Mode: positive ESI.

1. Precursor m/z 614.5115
strong (>30%): 187.132 [C10H19O3+] 411.361 [C29H47O+]
medium (5-30%): 123.117 137.133 [C10H17+] 149.132 151.146 169.122 [C10H17O2+] 203.178 205.193 [C15H25+] 261.219 [C18H29O+] 393.351 [C29H45+] 395.366 [C29H47+] 407.363 [C30H47+] 409.379 [C30H49+] 412.363 423.359 [C30H47O+ (C9H21NO3 lost)] 425.371 579.532
Tentative composition C39H68NO4+. (p = 0.54). It comes off at 16.7 min.

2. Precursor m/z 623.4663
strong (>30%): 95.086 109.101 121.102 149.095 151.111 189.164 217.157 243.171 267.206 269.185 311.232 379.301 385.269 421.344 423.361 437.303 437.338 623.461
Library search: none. Formula candidates: C35H63N2O7+ (100% of fragment height); C33H68O8P+ (100% of fragment height). By mass alone: 95.086 C7H11+. It comes off at 16.7 min.

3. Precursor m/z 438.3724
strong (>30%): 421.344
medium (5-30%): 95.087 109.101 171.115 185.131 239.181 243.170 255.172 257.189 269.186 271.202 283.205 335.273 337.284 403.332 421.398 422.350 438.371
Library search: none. Formula candidates: C30H48NO+ (83% of fragment height); C25H48N3O3+ (76% of fragment height). Top candidate: [M+H]+ of C30H47NO. Assuming C30H48NO+: fragments: 421.344 C30H45O+, 403.332 C30H43+, 335.273 C25H35+, 283.205 C20H27O+, 271.202 C19H27O+, 269.186 C19H25O+, 257.189 C18H25O+, 255.172 C18H23O+, 239.181 C18H23+, 185.131 C14H17+, 171.115 C13H15+, 109.101 C8H13+, 95.087 C7H11+. Losses from the precursor: NH3 to 421.344. It comes off at 16.8 min.

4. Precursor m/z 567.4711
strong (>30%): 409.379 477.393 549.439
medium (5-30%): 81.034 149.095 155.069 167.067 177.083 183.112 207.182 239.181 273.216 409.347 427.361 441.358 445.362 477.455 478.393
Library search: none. No confident formula. It comes off at 16.8 min.

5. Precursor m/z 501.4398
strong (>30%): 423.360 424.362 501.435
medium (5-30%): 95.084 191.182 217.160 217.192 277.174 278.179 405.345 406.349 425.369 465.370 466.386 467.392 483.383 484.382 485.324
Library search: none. Formula candidates: C32H57N2O2+ (60% of fragment height). It comes off at 16.8 min.

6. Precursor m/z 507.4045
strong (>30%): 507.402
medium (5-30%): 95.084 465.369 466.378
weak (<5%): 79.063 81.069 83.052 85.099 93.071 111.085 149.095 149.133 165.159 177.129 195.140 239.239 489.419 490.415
Tentative composition C31H55O5+. A better scan would help confirm this. It comes off at 16.8 min.

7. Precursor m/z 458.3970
strong (>30%): 205.194 [C15H25+] 423.360 [C30H47O+ (H2O + NH3 lost)] 441.369 [C30H49O2+ (NH3 lost)]
medium (5-30%): 109.100 [C8H13+] 123.117 149.130 163.148 191.175 203.181 219.174 [C15H23O+] 219.208 [C16H27+] 231.171 [C16H23O+] 273.258 [C20H33+ (C10H19NO2 lost)] 405.351 [C30H45+ (2 H2O + NH3 lost)] 424.361 439.352 440.360 442.380
Ion C30H52NO2+, likely [M+NH4]+ of C30H48O2; structure open. (p = 0.90). It comes off at 17.0 min.

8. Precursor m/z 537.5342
strong (>30%): 281.292 [C18H37N2+] 299.304 [C18H39N2O+] 537.530 [C34H69N2O2+ precursor]
medium (5-30%): 282.276 [C18H36NO+] 300.307
weak (<5%): 95.085 [C7H11+] 105.036 123.119 149.130 159.111 213.166 261.183 271.272 [C16H35N2O+] 283.277 309.333 327.329 [C21H43O2+] 519.533 535.813
[M+H]+ of C34H68N2O2; a weak lead is N-[2-(hexadecanoylamino)ethyl]hexadecanamide, CCCCCCCCCCCCCCCC(=O)NCCNC(=O)CCCCCCCCCCCCCCC or something close to it. Likely class: Fatty Acyls. (p = 0.51). It comes off at 17.0 min.
Candidates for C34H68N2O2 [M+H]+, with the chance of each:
N-[2-(hexadecanoylamino)ethyl]hexadecanamide, CCCCCCCCCCCCCCCC(=O)NCCNC(=O)CCCCCCCCCCCCCCC (27%)
2-hexyl-N-[2-(2-hexyldecanoylamino)ethyl]decanamide, CCCCCCCCC(CCCCCC)C(=O)NCCNC(=O)C(CCCCCC)CCCCCCCC (3%)
not listed (70%)

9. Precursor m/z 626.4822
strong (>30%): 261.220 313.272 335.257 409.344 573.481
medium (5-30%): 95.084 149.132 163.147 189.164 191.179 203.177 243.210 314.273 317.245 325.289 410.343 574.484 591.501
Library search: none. Formula candidates: C39H64NO5+ (93% of fragment height). It comes off at 17.0 min.

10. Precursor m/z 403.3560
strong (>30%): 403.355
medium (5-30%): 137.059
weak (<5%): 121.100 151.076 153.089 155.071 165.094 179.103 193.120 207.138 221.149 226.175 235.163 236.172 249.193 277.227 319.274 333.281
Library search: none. Formula candidates: C27H47O2+ (45% of fragment height). Assuming C27H47O2+: main product ions: 333.281 C22H37O2+, 207.138 C13H19O2+, 193.120 C12H17O2+, 151.076 C9H11O2+, 137.059 C8H9O2+. It comes off at 17.1 min.

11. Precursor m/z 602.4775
strong (>30%): 385.344 [C27H45O+]
medium (5-30%): 109.102 [C8H13+] 111.079 [C7H11O+] 205.193 [C15H25+] 386.346 602.471 [C37H64NO5+ precursor]
weak (<5%): 95.085 123.115 159.100 163.146 165.126 [C11H17O+] 175.144 191.178 217.105 381.310 384.328 409.378 567.455
Tentative composition C37H64NO5+. (p = 0.57). It comes off at 17.1 min.

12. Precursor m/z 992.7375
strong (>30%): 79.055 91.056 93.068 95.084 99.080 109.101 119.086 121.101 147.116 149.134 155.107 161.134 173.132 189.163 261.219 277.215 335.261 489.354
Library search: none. No confident formula. By mass alone: 79.055 C6H7+. It comes off at 17.2 min.

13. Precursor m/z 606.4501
strong (>30%): 325.286 [C24H37+] 407.365 [C30H47+ (C9H13NO4 lost)] 441.371 [C30H49O2+ (C9H11NO2 lost)]
medium (5-30%): 107.086 [C8H11+] 109.102 [C8H13+] 119.084 [C9H11+] 121.103 123.117 135.118 147.115 [C11H15+] 149.131 189.163 191.180 203.179 205.193 [C15H25+] 229.193 [C17H25+] 299.270 [C22H35+] 442.372
Tentative composition C39H60NO4+. Another ion of the same compound would help confirm this. (p = 0.71). It comes off at 17.2 min.

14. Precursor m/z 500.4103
strong (>30%): 423.360 [C30H47O+ (C2H7NO2 lost)] 483.380 [C32H51O3+ (NH3 lost)] 500.406 [C32H54NO3+ precursor]
medium (5-30%): 95.085 [C7H11+] 109.101 [C8H13+] 123.117 135.082 [C9H11O+] 149.133 163.145 189.162 205.155 205.197 [C15H25+] 219.208 [C16H27+] 405.348 [C30H45+ (C2H9NO3 lost)] 424.367 465.367 [C32H49O2+ (H2O + NH3 lost)] 465.439 484.385
Ion C32H54NO3+, likely [M+NH4]+ of C32H50O3; structure open. A better scan would help confirm this. (p = 0.92). It comes off at 17.2 min.

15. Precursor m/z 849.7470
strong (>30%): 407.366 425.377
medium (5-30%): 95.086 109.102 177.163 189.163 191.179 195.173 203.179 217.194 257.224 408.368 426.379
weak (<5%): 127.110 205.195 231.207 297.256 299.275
The ion at 425.377 would be the monomer if this is a proton-bound dimer. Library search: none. No confident formula. By mass alone: 109.102 C8H13+, 95.086 C7H11+. It comes off at 17.2 min.

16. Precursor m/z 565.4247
strong (>30%): 229.194 [C17H25+] 255.207 [C19H27+] 565.423 [C37H57O4+ precursor]
medium (5-30%): 81.033 [C5H5O+] 95.085 [C7H11+] 135.119 137.134 [C10H17+] 147.116 [C11H15+] 149.133 187.147 [C14H19+] 213.162 [C16H21+] 215.174 227.178 [C17H23+] 241.191 242.195 365.321 [C27H41+] 397.307 [C27H41O2+ (C10H16O2 lost)] 516.271
Tentative composition C37H57O4+. (p = 0.80). It comes off at 17.2 min.

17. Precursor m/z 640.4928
strong (>30%): 405.350 [C30H45+] 423.360 [C30H47O+]
medium (5-30%): 109.100 [C8H13+] 123.116 135.116 149.132 189.163 191.177 201.163 [C15H21+] 203.179 205.195 [C15H25+] 215.179 [C16H23+] 217.193 [C16H25+] 219.209 [C16H27+] 297.254 [C22H33+] 406.353 424.363 441.371 [C30H49O2+ (C10H17NO3 lost)]
Ion C40H66NO5+, likely [M+NH4]+ of C40H62O5; structure open. (p = 0.85). It comes off at 17.3 min.

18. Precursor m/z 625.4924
strong (>30%): 179.142 [C12H19O+] 223.063 277.216 [C18H29O2+] 299.062 313.271 [C19H37O3+] 355.069 371.099 423.362 589.475 [C39H61N2O2+ (2 H2O lost)] 590.485
medium (5-30%): 187.133 [C10H19O3+] 189.164 278.216 297.079 351.253 [C21H35O4+] 407.363 424.370 445.116
Tentative composition C39H65N2O4+. Another ion of the same compound would help confirm this. (p = 0.83). It comes off at 17.3 min.

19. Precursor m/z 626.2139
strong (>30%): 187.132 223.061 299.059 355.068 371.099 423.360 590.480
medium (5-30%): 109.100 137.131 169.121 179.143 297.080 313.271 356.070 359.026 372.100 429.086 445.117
Reads as siloxane background ion. A better scan would help confirm this. (p = 0.93). It comes off at 17.4 min.

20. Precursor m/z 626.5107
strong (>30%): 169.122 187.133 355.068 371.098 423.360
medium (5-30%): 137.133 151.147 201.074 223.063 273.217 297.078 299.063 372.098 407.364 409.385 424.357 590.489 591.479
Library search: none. No confident formula. Losses from the precursor: 2 H2O to 590.489. It comes off at 17.4 min.

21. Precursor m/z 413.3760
strong (>30%): 109.103 [C8H13+] 135.117 163.147 165.163 [C12H21+] 177.164 [C13H21+] 191.176 203.180 205.196 [C15H25+] 323.329 [C22H43O+ (C7H6 lost)] 395.363 [C29H47+ (H2O lost)] 413.375 [C29H49O+ precursor]
medium (5-30%): 95.087 [C7H11+] 123.117 217.196 [C16H25+ (C13H24O lost)] 229.193 [C17H25+ (C12H24O lost)] 231.214 355.335 [C26H43+ (C3H6O lost)] 396.373
Ion C29H49O+, likely [M+H]+ of C29H48O; structure open. (p = 0.83). It comes off at 17.6 min.

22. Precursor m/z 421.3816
strong (>30%): 217.194 [C16H25+] 421.381 [C31H49+ precursor]
medium (5-30%): 95.085 [C7H11+] 109.103 119.085 [C9H11+] 123.118 135.116 149.128 163.150 173.133 [C13H17+] 177.165 [C13H21+] 189.164 191.175 203.182 215.185 243.210 [C18H27+ (C13H22 lost)] 257.224 [C19H29+ (C12H20 lost)] 297.256 [C22H33+ (C9H16 lost)]
Tentative composition C31H49+. A better scan would help confirm this. (p = 0.81). It comes off at 17.6 min.

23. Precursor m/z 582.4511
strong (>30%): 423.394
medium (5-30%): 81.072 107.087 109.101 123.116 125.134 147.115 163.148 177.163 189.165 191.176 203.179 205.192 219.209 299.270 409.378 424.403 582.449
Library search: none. Formula candidates: C37H60NO4+ (90% of fragment height). By mass alone: 125.134 C9H17+, 107.087 C8H11+. It comes off at 17.7 min.

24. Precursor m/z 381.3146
strong (>30%): 297.255 [C22H33+ (C5H8O lost)]
medium (5-30%): 121.100 135.117 149.130 159.117 [C12H15+] 161.129 173.135 187.149 [C14H19+ (C13H22O lost)] 189.165 191.180 201.165 [C15H21+ (C12H20O lost)] 203.177 227.177 [C17H23+ (C10H18O lost)] 298.259 363.304 [C27H39+ (H2O lost)] 381.312 [C27H41O+ precursor]
weak (<5%): 107.083 145.096
Tentative composition C27H41O+. (p = 0.68). It comes off at 17.8 min.

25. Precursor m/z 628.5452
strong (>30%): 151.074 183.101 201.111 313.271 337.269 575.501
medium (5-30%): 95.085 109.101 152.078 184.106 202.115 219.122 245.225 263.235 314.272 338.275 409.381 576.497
Tentative composition C37H72NO6+. The selected precursor is its M+2 isotope peak. (p = 0.56). It comes off at 17.8 min.

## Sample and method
Source given for the study: eudicotyledons
Instrument: Maxis II q-TOF
Preparation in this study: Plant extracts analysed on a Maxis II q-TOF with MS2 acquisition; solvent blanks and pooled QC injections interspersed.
Study: Various plant parts
Accession: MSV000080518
